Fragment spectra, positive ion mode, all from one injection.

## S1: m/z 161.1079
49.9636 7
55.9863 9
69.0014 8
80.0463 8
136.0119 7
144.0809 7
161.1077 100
Ion formula probably C10H13N2+. A better scan would help confirm this. CE 20.

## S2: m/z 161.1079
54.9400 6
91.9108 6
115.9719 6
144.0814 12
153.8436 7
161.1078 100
Ion formula probably C10H13N2+. A better scan would help confirm this. CE 20.

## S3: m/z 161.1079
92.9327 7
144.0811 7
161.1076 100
Ion formula probably C10H13N2+. A better scan would help confirm this. CE 20.

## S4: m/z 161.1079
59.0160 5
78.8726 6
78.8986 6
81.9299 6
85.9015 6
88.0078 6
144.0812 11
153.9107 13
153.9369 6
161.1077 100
Ion formula probably C10H13N2+. A better scan would help confirm this. CE 20.

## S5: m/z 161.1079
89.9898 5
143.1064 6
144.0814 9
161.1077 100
Ion formula probably C10H13N2+. A better scan would help confirm this. CE 20.

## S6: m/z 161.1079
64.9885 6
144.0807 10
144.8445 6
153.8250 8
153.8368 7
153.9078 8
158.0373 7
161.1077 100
Ion formula probably C10H13N2+. A better scan would help confirm this. CE 20.

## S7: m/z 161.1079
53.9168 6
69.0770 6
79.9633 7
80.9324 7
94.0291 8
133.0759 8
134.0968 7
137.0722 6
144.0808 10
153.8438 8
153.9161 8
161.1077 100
Ion formula probably C10H13N2+. A better scan would help confirm this. CE 20.

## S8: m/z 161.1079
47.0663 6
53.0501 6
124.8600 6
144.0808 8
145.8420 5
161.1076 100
Ion formula probably C10H13N2+. A better scan would help confirm this. CE 20.

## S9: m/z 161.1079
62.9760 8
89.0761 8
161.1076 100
Ion formula probably C10H13N2+. A better scan would help confirm this. CE 20.

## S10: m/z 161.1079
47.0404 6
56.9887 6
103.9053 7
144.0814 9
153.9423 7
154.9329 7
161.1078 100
Ion formula probably C10H13N2+. A better scan would help confirm this. CE 20.

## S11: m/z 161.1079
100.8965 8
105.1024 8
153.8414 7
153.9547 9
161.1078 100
Ion formula probably C10H13N2+. A better scan would help confirm this. CE 20.

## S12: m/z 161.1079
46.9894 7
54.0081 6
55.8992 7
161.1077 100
Ion formula probably C10H13N2+. A better scan would help confirm this. CE 20.

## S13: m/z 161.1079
46.0383 6
68.8810 6
144.0812 17 C10H10N+
161.1077 100 C10H13N2+ precursor
C10H13N2+; most likely C10H12N2 as [M+H]+. No structure assigned. A better scan would help confirm this. CE 20.
Possible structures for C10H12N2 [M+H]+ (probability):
  0.12 Tryptamine, NCCc1c[nH]c2ccccc12
  0.07 Anatabine, C1=CCC(c2cccnc2)NC1
  0.05 (2-methyl-3H-indol-5-yl)methanamine, CC1=Nc2ccc(CN)cc2C1
  0.03 2H-quinolizin-1-ylmethanamine, NCC1=C2C=CC=CN2C=CC1
  0.73 none of these

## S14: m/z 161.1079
63.8863 6
121.9316 7
132.0812 6 C9H10N+
144.0809 10 C10H10N+
161.1076 100 C10H13N2+ precursor
C10H13N2+; most likely C10H12N2 as [M+H]+. No structure assigned. A better scan would help confirm this. CE 20.
Possible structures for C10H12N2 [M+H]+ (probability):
  0.12 Tryptamine, NCCc1c[nH]c2ccccc12
  0.07 Anatabine, C1=CCC(c2cccnc2)NC1
  0.05 (2-methyl-3H-indol-5-yl)methanamine, CC1=Nc2ccc(CN)cc2C1
  0.03 2H-quinolizin-1-ylmethanamine, NCC1=C2C=CC=CN2C=CC1
  0.73 none of these

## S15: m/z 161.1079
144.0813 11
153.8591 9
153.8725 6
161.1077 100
C10H13N2+; most likely C10H12N2 as [M+H]+. No structure assigned. CE 20.

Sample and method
Source: Bacteroides uniformis
Mass spectrometer: Thermo Orbitrap Exploris 480
Preparation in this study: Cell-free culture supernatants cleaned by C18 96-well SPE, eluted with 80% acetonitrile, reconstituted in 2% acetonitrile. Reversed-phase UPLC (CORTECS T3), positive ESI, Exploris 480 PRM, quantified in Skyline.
Sample: material: culture supernatant; medium: tryptic soy broth; strain: strain A4; sample source: Human gut bacteria; chromatography: Reversed phase; CORTECS UPLC T3 (50 x 2.1mm, 1.6um)
Title: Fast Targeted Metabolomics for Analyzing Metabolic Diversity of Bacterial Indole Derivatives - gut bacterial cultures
